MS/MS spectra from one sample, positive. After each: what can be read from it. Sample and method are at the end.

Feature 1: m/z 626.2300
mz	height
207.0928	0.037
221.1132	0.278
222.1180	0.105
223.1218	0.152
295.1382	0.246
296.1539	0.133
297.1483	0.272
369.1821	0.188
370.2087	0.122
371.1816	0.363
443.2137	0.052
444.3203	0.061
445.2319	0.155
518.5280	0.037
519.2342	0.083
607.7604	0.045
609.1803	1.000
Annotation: Likely siloxane background ion. This scan alone may not settle the call. (p = 0.93). Observed at 3672 s.

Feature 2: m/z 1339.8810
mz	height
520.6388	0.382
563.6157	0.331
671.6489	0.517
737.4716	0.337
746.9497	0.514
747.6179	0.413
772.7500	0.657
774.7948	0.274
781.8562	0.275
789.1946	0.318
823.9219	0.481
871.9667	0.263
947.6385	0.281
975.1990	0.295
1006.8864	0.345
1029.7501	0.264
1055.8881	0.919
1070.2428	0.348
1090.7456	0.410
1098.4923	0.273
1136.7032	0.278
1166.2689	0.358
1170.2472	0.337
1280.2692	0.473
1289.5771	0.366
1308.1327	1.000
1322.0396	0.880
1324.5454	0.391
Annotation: Best ion formula, uncertain: C68H127N2O23+. Another ion of the same compound would help confirm this. Some main peaks are unassigned, so the spectrum may be mixed. Observed at 3686 s.

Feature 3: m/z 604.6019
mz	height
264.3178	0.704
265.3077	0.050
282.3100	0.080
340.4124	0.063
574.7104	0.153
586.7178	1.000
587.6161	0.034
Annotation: The ion is C40H78NO2+. This scan alone may not settle the call. Some main peaks are unassigned, so the spectrum may be mixed. Observed at 3673 s.

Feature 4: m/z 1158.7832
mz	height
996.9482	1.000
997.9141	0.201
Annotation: Best ion formula, uncertain: C60H113NNaO18+. This scan alone may not settle the call. Observed at 3693 s.

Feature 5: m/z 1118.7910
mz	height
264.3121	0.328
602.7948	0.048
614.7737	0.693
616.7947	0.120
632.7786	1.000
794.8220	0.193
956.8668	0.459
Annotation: The ion is C60H112NO17+. This scan alone may not settle the call. Some main peaks are unassigned, so the spectrum may be mixed. Observed at 3687 s.

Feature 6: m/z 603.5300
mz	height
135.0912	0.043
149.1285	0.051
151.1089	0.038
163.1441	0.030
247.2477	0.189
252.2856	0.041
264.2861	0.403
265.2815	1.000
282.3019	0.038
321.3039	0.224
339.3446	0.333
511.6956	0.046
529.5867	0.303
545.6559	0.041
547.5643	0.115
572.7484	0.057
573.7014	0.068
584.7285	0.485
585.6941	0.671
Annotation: The ion is C39H71O4+. This scan alone may not settle the call. Some main peaks are unassigned, so the spectrum may be mixed. Observed at 3682 s.

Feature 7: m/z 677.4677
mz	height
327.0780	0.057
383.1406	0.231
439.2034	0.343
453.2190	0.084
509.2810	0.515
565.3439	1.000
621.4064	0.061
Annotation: Best ion formula, uncertain: C43H66O4P+. (p = 0.52). Observed at 3673 s.
Peaks:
  383.1406 = C22H24O4P+
  439.2034 = C26H32O4P+
  453.2190 = C27H34O4P+
  509.2810 = C31H42O4P+ (loss of C12H24)
  565.3439 = C35H50O4P+ (loss of C8H16)
  621.4064 = C39H58O4P+ (loss of C4H8)

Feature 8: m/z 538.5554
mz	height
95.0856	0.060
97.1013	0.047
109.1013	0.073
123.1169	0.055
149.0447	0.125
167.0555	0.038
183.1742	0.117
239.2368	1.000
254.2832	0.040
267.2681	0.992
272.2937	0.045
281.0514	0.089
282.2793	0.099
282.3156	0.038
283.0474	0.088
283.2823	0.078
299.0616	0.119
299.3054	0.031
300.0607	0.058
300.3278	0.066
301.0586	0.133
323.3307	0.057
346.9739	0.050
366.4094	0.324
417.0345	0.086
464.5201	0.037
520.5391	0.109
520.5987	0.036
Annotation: Ion C35H72NO2+, likely [M+H]+ of C35H71NO2; structure open. (p = 0.77). Observed at 3676 s.
Peaks:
  95.0856 = C7H11+
  97.1013 = C7H13+
  109.1013 = C8H13+
  123.1169 = C9H15+
  183.1742 = C12H23O+
  239.2368 = C16H31O+
  267.2681 = C18H35O+
  272.2937 = C17H38NO+
  282.2793 = C18H36NO+
  300.3278 = C19H42NO+
  323.3307 = C22H43O+
  366.4094 = C25H52N+ (loss of C10H20O2)

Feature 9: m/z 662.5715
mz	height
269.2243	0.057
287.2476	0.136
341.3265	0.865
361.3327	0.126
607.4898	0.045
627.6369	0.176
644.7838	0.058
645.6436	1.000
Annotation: The ion is C41H76NO5+. This scan alone may not settle the call. Some main peaks are unassigned, so the spectrum may be mixed. Observed at 3685 s.

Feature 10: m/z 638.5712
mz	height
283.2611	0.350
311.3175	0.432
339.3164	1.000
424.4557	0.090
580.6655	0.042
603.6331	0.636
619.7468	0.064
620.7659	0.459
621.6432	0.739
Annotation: Best ion formula, uncertain: C39H76NO5+. This scan alone may not settle the call. Observed at 3675 s.

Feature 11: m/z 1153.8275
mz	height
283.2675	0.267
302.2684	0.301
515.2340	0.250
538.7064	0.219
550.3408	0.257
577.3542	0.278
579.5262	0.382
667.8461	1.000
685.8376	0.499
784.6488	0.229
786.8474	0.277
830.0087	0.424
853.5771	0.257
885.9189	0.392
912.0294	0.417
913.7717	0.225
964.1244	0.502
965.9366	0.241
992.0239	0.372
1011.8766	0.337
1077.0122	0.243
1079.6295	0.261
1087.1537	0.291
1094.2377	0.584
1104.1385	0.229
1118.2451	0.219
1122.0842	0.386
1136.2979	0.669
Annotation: Best ion formula, uncertain: C60H117N2O18+. Some main peaks are unassigned, so the spectrum may be mixed. Observed at 3693 s.

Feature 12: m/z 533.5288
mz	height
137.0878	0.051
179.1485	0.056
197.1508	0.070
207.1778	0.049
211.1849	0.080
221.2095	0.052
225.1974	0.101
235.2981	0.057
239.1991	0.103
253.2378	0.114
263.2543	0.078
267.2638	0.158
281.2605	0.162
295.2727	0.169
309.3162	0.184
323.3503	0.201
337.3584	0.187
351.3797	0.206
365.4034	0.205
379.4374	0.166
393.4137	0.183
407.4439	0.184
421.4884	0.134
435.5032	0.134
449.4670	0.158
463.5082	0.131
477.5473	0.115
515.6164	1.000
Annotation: Best ion formula, uncertain: C36H69O2+. Some main peaks are unassigned, so the spectrum may be mixed. Observed at 3678 s.

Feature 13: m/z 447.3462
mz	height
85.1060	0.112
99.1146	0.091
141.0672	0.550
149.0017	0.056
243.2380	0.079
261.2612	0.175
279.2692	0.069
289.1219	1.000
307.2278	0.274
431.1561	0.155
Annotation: Best ion formula, uncertain: C28H47O4+. Some main peaks are unassigned, so the spectrum may be mixed. Observed at 3683 s.

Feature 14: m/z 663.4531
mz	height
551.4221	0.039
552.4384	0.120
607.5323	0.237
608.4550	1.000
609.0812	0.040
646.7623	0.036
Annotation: The ion is C42H64O4P+. This scan alone may not settle the call. Some main peaks are unassigned, so the spectrum may be mixed. Observed at 3683 s.

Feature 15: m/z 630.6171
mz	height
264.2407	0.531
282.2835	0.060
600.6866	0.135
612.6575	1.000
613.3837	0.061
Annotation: The ion is C42H80NO2+. This scan alone may not settle the call. Some main peaks are unassigned, so the spectrum may be mixed. Observed at 3671 s.

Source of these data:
Organism or sample type: Homo sapiens
Acquired on: LTQ Orbitrap Velos
Preparation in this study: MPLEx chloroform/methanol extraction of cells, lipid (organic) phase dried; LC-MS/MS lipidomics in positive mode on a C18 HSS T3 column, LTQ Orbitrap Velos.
This injection: method: lipidomics LC-MS/MS, HSST3 column, positive mode; time: 48 h; treatment: mock infection (control); material: primary lung fibroblasts
Dataset: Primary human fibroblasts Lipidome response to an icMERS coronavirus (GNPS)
